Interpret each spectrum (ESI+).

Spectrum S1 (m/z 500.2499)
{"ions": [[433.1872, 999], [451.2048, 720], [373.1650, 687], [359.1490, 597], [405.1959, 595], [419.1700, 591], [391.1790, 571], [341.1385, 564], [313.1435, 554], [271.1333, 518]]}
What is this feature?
Ion formula probably C24H38NO10+. Confidence 0.65. Retention time: 514 s.
Assigned peaks: 433.1872 C23H29O8+ loss of CH9NO2; 419.1700 C22H27O8+ loss of C2H11NO2; 373.1650 C21H25O6+; 271.1333 C17H19O3+

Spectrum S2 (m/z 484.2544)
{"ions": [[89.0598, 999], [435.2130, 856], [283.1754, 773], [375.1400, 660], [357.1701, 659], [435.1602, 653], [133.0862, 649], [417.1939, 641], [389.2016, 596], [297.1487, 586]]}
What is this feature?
Ion formula probably C24H38NO9+. Retention time: 532 s.

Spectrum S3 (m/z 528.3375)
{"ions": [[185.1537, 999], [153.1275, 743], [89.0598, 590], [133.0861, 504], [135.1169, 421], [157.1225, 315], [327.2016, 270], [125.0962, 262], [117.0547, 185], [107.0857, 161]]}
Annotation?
C24H50NO11+; most likely C24H46O11 as [M+NH4]+. No structure assigned. Confidence 0.89. Retention time: 544 s.
Assigned peaks: 327.2016 C14H31O8+; 185.1537 C11H21O2+; 157.1225 C9H17O2+; 153.1275 C10H17O+; 135.1169 C10H15+; 133.0861 C6H13O3+; 125.0962 C8H13O+; 117.0547 C5H9O3+; 107.0857 C8H11+; 89.0598 C4H9O2+

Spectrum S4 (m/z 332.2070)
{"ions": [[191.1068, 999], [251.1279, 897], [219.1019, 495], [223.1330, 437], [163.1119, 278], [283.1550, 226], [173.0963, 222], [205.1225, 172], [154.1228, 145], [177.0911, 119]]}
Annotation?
C16H30NO6+; most likely C16H26O6 as [M+NH4]+. No structure assigned. Confidence 0.97. Retention time: 559 s.
Assigned peaks: 283.1550 C15H23O5+ loss of CH7NO; 251.1279 C14H19O4+ loss of C2H11NO2; 223.1330 C13H19O3+; 219.1019 C13H15O3+; 205.1225 C13H17O2+; 177.0911 C11H13O2+; 173.0963 C12H13O+; 163.1119 C11H15O+; 154.1228 C9H16NO+

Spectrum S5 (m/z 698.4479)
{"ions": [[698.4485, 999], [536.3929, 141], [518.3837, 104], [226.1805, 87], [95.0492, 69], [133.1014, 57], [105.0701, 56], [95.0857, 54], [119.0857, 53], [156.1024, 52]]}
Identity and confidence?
Ion formula probably C37H64NO11+. Confidence 0.54. Retention time: 535 s.
Assigned peaks: 698.4485 precursor; 518.3837 C31H52NO5+; 226.1805 C13H24NO2+; 156.1024 C8H14NO2+; 133.1014 C10H13+; 119.0857 C9H11+; 105.0701 C8H9+; 95.0857 C7H11+; 95.0492 C6H7O+
Structure candidates for C37H60O11 [M+NH4]+, most likely first: CC(=O)OC(C1CC(C)C2C(O)(O1)C(O)C1(C)C3CCC4C(C)(C)C(OC5OCC(O)C(O)C5O)CCC45CC35CCC21C)C(C)(C)O 0.13; none of these 0.87

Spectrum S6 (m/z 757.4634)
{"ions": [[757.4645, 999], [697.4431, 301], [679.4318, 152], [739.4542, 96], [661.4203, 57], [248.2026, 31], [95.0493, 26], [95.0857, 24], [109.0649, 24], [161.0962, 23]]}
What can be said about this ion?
C42H65N2O10+; most likely C42H64N2O10 as [M+H]+. No structure assigned. Confidence 0.73. Retention time: 534 s.
Assigned peaks: 757.4645 precursor; 739.4542 C42H63N2O9+ loss of H2O; 697.4431 C40H61N2O8+ loss of C2H4O2; 679.4318 C40H59N2O7+ loss of C2H6O3; 661.4203 C40H57N2O6+ loss of C2H8O4; 161.0962 C11H13O+; 109.0649 C7H9O+; 95.0857 C7H11+; 95.0493 C6H7O+

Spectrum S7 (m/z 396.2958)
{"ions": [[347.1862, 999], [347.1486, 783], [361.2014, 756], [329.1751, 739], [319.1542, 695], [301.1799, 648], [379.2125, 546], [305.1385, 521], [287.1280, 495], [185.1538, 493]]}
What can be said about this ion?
Composition C19H42NO7+; not identified further. A better scan would help confirm this. Much of the strong signal is not assigned to this ion. Retention time: 559 s.

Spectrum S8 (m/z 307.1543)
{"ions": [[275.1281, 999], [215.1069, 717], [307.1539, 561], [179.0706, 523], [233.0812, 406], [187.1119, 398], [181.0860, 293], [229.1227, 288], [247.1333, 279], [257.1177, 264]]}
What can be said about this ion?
C17H23O5+; most likely C17H22O5 as [M+H]+. No structure assigned. Confidence 0.90. Retention time: 557 s.
Assigned peaks: 307.1539 precursor; 275.1281 C16H19O4+ loss of CH4O; 257.1177 C16H17O3+ loss of CH6O2; 247.1333 C15H19O3+ loss of C2H4O2; 233.0812 C13H13O4+ loss of C4H10O; 229.1227 C15H17O2+ loss of C2H6O3; 215.1069 C14H15O2+ loss of C3H8O3; 187.1119 C13H15O+; 181.0860 C10H13O3+; 179.0706 C10H11O3+

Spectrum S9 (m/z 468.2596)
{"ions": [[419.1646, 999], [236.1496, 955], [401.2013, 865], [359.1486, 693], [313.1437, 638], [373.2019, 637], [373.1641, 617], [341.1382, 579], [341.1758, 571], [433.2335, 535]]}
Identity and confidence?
Ion formula probably C24H38NO8+. Retention time: 534 s.

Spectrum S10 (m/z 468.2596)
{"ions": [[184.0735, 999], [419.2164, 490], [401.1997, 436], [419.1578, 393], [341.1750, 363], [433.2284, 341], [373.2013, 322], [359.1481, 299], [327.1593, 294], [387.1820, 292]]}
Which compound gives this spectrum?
No formula scored well. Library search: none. Retention time: 558 s.

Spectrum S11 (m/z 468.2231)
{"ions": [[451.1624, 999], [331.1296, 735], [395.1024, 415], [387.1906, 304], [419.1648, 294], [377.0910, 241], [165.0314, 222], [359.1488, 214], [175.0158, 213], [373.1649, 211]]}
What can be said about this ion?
C23H34NO9+; most likely C23H30O9 as [M+NH4]+. No structure assigned. Much of the strong signal is not assigned to this ion. Retention time: 527 s.

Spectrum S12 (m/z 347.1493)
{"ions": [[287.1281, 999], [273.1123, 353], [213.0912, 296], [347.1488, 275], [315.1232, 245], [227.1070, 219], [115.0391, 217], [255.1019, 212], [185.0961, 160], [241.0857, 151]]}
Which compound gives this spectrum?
Ion formula probably C19H23O6+. Confidence 0.75. Retention time: 521 s.
Assigned peaks: 347.1488 precursor; 315.1232 C18H19O5+ loss of CH4O; 287.1281 C17H19O4+ loss of C2H4O2; 273.1123 C16H17O4+ loss of C3H6O2; 255.1019 C16H15O3+ loss of C3H8O3; 241.0857 C15H13O3+; 227.1070 C15H15O2+; 213.0912 C14H13O2+; 185.0961 C13H13O+; 115.0391 C5H7O3+

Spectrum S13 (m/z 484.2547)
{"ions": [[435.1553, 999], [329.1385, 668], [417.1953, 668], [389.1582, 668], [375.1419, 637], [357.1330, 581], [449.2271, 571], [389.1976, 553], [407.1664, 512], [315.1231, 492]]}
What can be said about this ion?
Composition C24H38NO9+; not identified further. A better scan would help confirm this. Much of the strong signal is not assigned to this ion. Retention time: 509 s.

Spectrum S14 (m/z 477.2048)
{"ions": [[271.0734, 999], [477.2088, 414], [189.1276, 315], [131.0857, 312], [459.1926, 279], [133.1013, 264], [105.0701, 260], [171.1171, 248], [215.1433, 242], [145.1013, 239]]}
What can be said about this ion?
Fragments with one fitting formula: 171.1171 C13H15+, 145.1013 C11H13+, 133.1013 C10H13+, 131.0857 C10H11+, 105.0701 C8H9+. Candidate ion formulas, none certain: C25H34O7P+ (100% of fragment height). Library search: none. Retention time: 526 s.

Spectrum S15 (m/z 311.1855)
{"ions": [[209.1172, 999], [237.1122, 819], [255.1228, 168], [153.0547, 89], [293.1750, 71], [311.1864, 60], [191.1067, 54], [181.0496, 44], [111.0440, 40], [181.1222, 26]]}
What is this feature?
C17H27O5+; most likely C17H26O5 as [M+H]+. No structure assigned. Confidence 0.83. Retention time: 548 s.
Assigned peaks: 311.1864 precursor; 293.1750 C17H25O4+ loss of H2O; 255.1228 C13H19O5+ loss of C4H8; 237.1122 C13H17O4+ loss of C4H10O; 209.1172 C12H17O3+; 191.1067 C12H15O2+; 181.0496 C9H9O4+; 153.0547 C8H9O3+

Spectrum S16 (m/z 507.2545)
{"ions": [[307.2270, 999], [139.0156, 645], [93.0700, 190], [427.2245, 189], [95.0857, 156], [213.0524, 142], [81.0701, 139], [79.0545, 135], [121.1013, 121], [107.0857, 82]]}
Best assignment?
Fragments with one fitting formula: 121.1013 C9H13+, 107.0857 C8H11+, 95.0857 C7H11+, 93.0700 C7H9+, 81.0701 C6H9+, 79.0545 C6H7+. No formula scored well. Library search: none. Retention time: 535 s.

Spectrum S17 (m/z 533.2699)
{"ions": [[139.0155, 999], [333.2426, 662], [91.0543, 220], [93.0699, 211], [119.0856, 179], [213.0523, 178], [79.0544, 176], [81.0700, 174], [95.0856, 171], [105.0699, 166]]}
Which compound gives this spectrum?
Fragments with one fitting formula: 119.0856 C9H11+, 105.0699 C8H9+, 95.0856 C7H11+, 93.0699 C7H9+, 91.0543 C7H7+, 81.0700 C6H9+, 79.0544 C6H7+. Commonly read as 91.0543 (benzyl or tropylium), though other structures fit. Candidate ion formulas, none certain: C26H46O7PS+ (100% of fragment height). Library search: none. Retention time: 559 s.

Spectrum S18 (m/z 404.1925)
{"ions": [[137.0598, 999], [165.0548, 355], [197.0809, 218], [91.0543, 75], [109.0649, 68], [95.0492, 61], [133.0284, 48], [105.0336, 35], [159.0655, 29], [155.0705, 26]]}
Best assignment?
Ion formula probably C18H30NO9+. Confidence 0.56. Retention time: 522 s.
Assigned peaks: 197.0809 C10H13O4+; 165.0548 C9H9O3+; 137.0598 C8H9O2+; 133.0284 C8H5O2+; 109.0649 C7H9O+; 95.0492 C6H7O+; 91.0543 C7H7+

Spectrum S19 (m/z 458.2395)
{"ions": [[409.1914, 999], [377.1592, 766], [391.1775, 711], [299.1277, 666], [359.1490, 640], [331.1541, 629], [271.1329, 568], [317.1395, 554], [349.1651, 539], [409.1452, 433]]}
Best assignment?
C22H36NO9+; most likely C22H32O9 as [M+NH4]+. No structure assigned. Confidence 0.88. Retention time: 534 s.
Assigned peaks: 377.1592 C20H25O7+ loss of C2H11NO2; 359.1490 C20H23O6+ loss of C2H13NO3; 349.1651 C19H25O6+; 331.1541 C19H23O5+

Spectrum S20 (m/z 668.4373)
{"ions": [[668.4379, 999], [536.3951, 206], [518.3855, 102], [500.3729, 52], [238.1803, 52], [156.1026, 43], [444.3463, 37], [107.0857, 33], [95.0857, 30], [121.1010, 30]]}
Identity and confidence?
Ion formula probably C36H62NO10+. Confidence 0.75. Retention time: 511 s.
Assigned peaks: 668.4379 precursor; 536.3951 C31H54NO6+; 518.3855 C31H52NO5+; 500.3729 C31H50NO4+; 238.1803 C14H24NO2+; 156.1026 C8H14NO2+; 121.1010 C9H13+; 107.0857 C8H11+; 95.0857 C7H11+

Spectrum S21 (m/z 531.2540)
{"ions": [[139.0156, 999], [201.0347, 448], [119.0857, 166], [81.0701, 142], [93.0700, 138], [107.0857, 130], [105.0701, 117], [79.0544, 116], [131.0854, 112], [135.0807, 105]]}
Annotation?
Fragments with one fitting formula: 135.0807 C9H11O+, 131.0854 C10H11+, 119.0857 C9H11+, 107.0857 C8H11+, 105.0701 C8H9+, 93.0700 C7H9+, 81.0701 C6H9+, 79.0544 C6H7+. Candidate ion formulas, none certain: C26H44O7PS+ (100% of fragment height). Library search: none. Retention time: 543 s.

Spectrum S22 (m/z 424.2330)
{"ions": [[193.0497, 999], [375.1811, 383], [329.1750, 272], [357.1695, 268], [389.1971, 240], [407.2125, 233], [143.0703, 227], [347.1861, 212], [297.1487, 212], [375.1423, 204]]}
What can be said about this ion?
C22H34NO7+; most likely C22H30O7 as [M+NH4]+. No structure assigned. Confidence 0.84. Retention time: 536 s.
Assigned peaks: 389.1971 C22H29O6+ loss of H2O + NH3; 375.1811 C21H27O6+ loss of CH7NO; 357.1695 C21H25O5+ loss of CH9NO2; 347.1861 C20H27O5+ loss of C2H7NO2; 329.1750 C20H25O4+ loss of C2H9NO3; 297.1487 C19H21O3+; 193.0497 C10H9O4+; 143.0703 C7H11O3+

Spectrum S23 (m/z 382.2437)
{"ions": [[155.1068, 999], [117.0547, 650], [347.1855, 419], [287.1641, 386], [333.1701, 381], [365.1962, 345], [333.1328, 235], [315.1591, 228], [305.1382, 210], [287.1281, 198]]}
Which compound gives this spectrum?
Ion formula probably C17H36NO8+. A better scan would help confirm this. Much of the strong signal is not assigned to this ion. Retention time: 516 s.

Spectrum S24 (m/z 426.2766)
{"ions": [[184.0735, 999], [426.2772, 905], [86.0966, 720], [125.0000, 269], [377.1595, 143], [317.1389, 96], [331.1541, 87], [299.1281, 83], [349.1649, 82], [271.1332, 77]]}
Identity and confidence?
Fragments with one fitting formula: 86.0966 C5H12N+. No formula scored well. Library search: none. Retention time: 540 s.

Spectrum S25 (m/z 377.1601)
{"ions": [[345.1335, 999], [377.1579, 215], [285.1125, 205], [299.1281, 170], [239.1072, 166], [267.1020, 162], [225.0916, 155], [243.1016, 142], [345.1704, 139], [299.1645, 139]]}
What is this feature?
C20H25O7+; most likely C20H24O7 as [M+H]+. No structure assigned. Confidence 0.88. Retention time: 555 s.
Assigned peaks: 377.1579 precursor; 345.1335 C19H21O6+ loss of CH4O; 299.1645 C19H23O3+ loss of CH2O4; 299.1281 C18H19O4+ loss of C2H6O3; 285.1125 C17H17O4+ loss of C3H8O3; 267.1020 C17H15O3+; 243.1016 C15H15O3+; 239.1072 C16H15O2+; 225.0916 C15H13O2+

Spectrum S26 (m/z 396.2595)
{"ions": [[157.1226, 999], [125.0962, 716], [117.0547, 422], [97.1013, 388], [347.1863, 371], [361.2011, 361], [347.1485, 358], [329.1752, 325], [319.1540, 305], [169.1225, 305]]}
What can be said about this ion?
C18H38NO8+; most likely C18H34O8 as [M+NH4]+. No structure assigned. Much of the strong signal is not assigned to this ion. Retention time: 548 s.

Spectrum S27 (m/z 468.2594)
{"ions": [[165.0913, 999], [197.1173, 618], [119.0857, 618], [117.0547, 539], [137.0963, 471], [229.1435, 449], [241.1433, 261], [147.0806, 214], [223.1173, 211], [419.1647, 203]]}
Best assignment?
Ion formula probably C24H38NO8+. Confidence 0.81. Retention time: 512 s.
Assigned peaks: 241.1433 C13H21O4+; 229.1435 C12H21O4+; 223.1173 C9H19O6+; 197.1173 C11H17O3+; 165.0913 C10H13O2+; 147.0806 C10H11O+; 137.0963 C9H13O+; 119.0857 C9H11+; 117.0547 C5H9O3+

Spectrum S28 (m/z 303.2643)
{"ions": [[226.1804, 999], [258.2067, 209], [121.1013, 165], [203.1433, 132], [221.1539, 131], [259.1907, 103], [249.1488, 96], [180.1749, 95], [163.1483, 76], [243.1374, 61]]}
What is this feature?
Ion formula probably C16H35N2O3+. Confidence 0.60. Retention time: 538 s.
Assigned peaks: 258.2067 C14H28NO3+ loss of C2H7N; 226.1804 C13H24NO2+ loss of C3H11NO; 163.1483 C12H19+; 121.1013 C9H13+

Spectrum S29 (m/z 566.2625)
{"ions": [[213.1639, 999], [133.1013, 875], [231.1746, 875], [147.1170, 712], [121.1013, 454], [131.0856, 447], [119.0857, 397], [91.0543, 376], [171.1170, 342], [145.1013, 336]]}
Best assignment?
A weak lead: SQMG 16:4, C25H40O11S, [M+NH4]+. Confidence 0.56. Retention time: 537 s.
Assigned peaks: 231.1746 C16H23O+; 213.1639 C16H21+; 171.1170 C13H15+; 147.1170 C11H15+; 145.1013 C11H13+; 133.1013 C10H13+; 131.0856 C10H11+; 121.1013 C9H13+; 119.0857 C9H11+; 91.0543 C7H7+

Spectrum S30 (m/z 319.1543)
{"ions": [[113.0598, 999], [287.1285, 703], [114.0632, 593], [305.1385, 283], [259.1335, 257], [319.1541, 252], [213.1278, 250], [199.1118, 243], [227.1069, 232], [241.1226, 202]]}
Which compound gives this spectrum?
Ion formula probably C18H23O5+. Confidence 0.77. Retention time: 558 s.
Assigned peaks: 319.1541 precursor; 305.1385 C17H21O5+ loss of CH2; 287.1285 C17H19O4+ loss of CH4O; 259.1335 C16H19O3+ loss of C2H4O2; 241.1226 C16H17O2+ loss of C2H6O3; 227.1069 C15H15O2+ loss of C3H8O3; 213.1278 C15H17O+; 199.1118 C14H15O+; 113.0598 C6H9O2+

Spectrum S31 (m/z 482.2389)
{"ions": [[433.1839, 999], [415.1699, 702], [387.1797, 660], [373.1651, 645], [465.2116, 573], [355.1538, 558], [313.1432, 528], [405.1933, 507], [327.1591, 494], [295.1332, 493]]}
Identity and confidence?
C24H36NO9+; most likely C24H32O9 as [M+NH4]+. No structure assigned. Confidence 0.96. Retention time: 533 s.
Assigned peaks: 465.2116 C24H33O9+ loss of NH3; 387.1797 C22H27O6+ loss of C2H9NO3; 373.1651 C21H25O6+; 355.1538 C21H23O5+

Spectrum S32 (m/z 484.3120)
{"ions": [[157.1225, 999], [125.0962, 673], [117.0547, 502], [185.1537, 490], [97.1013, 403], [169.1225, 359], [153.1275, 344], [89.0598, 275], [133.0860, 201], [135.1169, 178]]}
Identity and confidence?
C22H46NO10+; most likely C22H42O10 as [M+NH4]+. No structure assigned. Confidence 0.87. Retention time: 544 s.
Assigned peaks: 185.1537 C11H21O2+; 169.1225 C10H17O2+; 157.1225 C9H17O2+; 153.1275 C10H17O+; 135.1169 C10H15+; 133.0860 C6H13O3+; 125.0962 C8H13O+; 117.0547 C5H9O3+; 97.1013 C7H13+; 89.0598 C4H9O2+

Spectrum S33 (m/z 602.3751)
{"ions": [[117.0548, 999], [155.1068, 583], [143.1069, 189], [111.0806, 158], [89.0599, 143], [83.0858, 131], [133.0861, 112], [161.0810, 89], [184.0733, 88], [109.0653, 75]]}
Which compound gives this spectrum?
C27H56NO13+; most likely C27H52O13 as [M+NH4]+. No structure assigned. Confidence 0.90. Retention time: 517 s.
Assigned peaks: 161.0810 C7H13O4+; 155.1068 C9H15O2+; 143.1069 C8H15O2+; 133.0861 C6H13O3+; 117.0548 C5H9O3+; 111.0806 C7H11O+; 109.0653 C7H9O+; 89.0599 C4H9O2+; 83.0858 C6H11+

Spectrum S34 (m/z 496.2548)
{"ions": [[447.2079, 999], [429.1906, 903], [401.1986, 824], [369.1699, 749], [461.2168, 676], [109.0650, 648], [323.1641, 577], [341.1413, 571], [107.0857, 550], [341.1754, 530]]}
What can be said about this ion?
C25H38NO9+; most likely C25H34O9 as [M+NH4]+. No structure assigned. Confidence 0.97. Retention time: 533 s.
Assigned peaks: 461.2168 C25H33O8+ loss of H2O + NH3; 429.1906 C24H29O7+ loss of CH9NO2; 369.1699 C22H25O5+; 109.0650 C7H9O+; 107.0857 C8H11+

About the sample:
Source given for the study: Ocean Environmental Samples
Instrument: Q Exactive
Method: Q Exactive
Data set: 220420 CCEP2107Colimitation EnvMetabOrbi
Tags: Ocean
